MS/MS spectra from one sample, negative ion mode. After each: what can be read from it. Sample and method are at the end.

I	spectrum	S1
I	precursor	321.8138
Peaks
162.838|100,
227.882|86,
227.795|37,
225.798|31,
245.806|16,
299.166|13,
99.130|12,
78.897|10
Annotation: Reads as inorganic or metal-containing ion. Retention 29.8 min. CE 21.5.

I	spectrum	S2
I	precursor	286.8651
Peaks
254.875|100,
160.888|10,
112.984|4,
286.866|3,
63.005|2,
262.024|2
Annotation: Reads as inorganic or metal-containing ion. This scan alone may not settle the call. Retention 29.9 min. CE 21.5.

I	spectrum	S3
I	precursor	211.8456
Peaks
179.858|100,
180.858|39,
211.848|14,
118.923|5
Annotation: Reads as inorganic or metal-containing ion. The spectrum may be mixed. Retention 30.0 min. CE 21.5.

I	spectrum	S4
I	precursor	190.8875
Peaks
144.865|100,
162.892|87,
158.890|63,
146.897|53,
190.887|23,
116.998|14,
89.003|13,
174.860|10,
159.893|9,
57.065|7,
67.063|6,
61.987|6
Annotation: Reads as inorganic or metal-containing ion. The spectrum may be mixed. Retention 30.1 min. CE 21.5.

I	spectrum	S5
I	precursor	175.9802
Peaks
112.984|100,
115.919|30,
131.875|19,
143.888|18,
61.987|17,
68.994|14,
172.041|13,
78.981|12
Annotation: Reads as inorganic or metal-containing ion. Retention 30.1 min. CE 21.5.

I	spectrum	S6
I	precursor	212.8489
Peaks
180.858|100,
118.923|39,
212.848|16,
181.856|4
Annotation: Reads as inorganic or metal-containing ion. The spectrum may be mixed. Retention 30.1 min. CE 21.5.

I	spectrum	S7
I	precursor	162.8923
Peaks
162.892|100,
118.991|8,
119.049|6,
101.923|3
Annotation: Reads as inorganic or metal-containing ion. This scan alone may not settle the call. Retention 30.1 min. CE 21.5.

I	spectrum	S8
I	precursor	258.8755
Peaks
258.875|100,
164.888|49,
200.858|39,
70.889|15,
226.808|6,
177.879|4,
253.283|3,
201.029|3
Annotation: Reads as inorganic or metal-containing ion. This scan alone may not settle the call. Retention 30.1 min. CE 21.5.

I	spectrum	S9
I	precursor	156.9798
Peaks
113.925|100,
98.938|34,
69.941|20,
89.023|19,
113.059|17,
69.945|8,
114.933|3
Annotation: Reads as inorganic or metal-containing ion. Retention 30.2 min. CE 21.5.

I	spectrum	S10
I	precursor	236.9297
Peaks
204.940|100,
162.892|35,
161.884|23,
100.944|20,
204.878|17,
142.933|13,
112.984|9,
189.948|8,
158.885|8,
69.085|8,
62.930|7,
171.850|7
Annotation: Reads as inorganic or metal-containing ion. Retention 30.2 min. CE 21.5.

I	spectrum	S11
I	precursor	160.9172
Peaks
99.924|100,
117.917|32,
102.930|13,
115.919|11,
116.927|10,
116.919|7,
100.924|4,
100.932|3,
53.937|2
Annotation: Reads as inorganic or metal-containing ion. The spectrum may be mixed. Retention 30.2 min. CE 21.5.

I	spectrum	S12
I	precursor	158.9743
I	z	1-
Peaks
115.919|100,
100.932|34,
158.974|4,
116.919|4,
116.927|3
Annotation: Reads as inorganic or metal-containing ion. Retention 30.3 min. CE 21.5.

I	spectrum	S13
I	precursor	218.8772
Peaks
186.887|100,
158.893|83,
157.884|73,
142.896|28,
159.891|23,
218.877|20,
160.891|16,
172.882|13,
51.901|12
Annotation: Reads as inorganic or metal-containing ion. Retention 30.3 min. CE 21.5.

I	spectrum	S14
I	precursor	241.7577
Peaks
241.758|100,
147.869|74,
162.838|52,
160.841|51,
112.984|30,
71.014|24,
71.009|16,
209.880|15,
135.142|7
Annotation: Reads as inorganic or metal-containing ion. Retention 30.5 min. CE 21.5.

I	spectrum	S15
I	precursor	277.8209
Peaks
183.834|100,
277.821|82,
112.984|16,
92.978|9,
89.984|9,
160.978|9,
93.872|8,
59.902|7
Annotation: Reads as inorganic or metal-containing ion. Retention 30.7 min. CE 21.5.

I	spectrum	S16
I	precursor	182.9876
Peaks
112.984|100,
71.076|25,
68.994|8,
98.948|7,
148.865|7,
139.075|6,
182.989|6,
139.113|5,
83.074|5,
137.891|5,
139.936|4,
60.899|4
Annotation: Reads as inorganic or metal-containing ion. This scan alone may not settle the call. The spectrum may be mixed. Retention 30.9 min. CE 21.5.

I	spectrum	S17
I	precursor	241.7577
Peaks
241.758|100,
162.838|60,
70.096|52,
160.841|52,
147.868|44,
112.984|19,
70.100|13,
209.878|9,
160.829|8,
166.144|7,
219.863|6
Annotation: Reads as inorganic or metal-containing ion. Retention 30.9 min. CE 21.5.

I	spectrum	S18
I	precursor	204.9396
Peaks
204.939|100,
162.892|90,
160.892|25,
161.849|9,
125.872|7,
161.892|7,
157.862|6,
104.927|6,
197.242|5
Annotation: Reads as inorganic or metal-containing ion. Retention 31.0 min. CE 21.5.

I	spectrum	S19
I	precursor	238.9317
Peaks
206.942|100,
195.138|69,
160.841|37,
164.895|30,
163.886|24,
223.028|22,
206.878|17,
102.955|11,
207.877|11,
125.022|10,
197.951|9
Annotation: Reads as inorganic or metal-containing ion. Retention 31.3 min. CE 21.5.

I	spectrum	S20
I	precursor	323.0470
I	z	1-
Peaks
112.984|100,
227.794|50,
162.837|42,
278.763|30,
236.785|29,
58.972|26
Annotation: Reads as inorganic or metal-containing ion. Retention 31.3 min. CE 21.5.

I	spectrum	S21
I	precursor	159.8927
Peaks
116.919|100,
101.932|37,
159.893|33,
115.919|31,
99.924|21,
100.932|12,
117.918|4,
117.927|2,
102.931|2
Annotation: Reads as inorganic or metal-containing ion. The spectrum may be mixed. Retention 31.6 min. CE 21.5.

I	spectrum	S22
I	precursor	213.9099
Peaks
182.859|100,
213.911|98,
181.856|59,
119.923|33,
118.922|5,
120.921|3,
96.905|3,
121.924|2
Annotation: Reads as inorganic or metal-containing ion. Retention 31.6 min. CE 21.5.

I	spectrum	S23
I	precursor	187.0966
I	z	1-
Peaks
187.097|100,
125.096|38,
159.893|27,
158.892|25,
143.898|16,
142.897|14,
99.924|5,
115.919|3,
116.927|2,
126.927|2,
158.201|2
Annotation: Reads as inorganic or metal-containing ion. This scan alone may not settle the call. Retention 31.7 min. CE 21.5.

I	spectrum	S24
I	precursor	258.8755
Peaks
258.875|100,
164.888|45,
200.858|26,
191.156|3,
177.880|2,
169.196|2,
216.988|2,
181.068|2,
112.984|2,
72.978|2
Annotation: Reads as inorganic or metal-containing ion. Retention 31.7 min. CE 21.5.

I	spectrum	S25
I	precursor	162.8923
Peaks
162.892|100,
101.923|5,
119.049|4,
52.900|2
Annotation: Reads as inorganic or metal-containing ion. This scan alone may not settle the call. Retention 31.8 min. CE 21.5.

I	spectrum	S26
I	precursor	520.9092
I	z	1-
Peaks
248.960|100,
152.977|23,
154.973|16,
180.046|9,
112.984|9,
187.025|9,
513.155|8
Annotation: Reads as inorganic or metal-containing ion. Retention 32.1 min. CE 21.5.

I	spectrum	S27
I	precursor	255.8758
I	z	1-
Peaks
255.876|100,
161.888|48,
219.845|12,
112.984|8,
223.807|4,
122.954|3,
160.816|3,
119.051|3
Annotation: Reads as inorganic or metal-containing ion. Retention 32.3 min. CE 21.5.

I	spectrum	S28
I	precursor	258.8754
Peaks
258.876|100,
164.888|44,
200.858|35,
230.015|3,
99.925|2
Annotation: Reads as inorganic or metal-containing ion. This scan alone may not settle the call. Retention 32.3 min. CE 21.5.

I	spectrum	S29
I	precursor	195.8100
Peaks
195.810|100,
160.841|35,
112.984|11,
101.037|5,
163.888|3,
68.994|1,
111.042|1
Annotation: Reads as inorganic or metal-containing ion. Retention 32.4 min. CE 21.5.

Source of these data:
Sample origin: Solanum lycopersicum
MS platform: Thermo Q Exactive Plus Orbitrap
Material: roots
Method: C30 reversed phase, negative mode
Strain: Moneymaker
Treatment: hypoxia (48 h waterlogging)
Extract: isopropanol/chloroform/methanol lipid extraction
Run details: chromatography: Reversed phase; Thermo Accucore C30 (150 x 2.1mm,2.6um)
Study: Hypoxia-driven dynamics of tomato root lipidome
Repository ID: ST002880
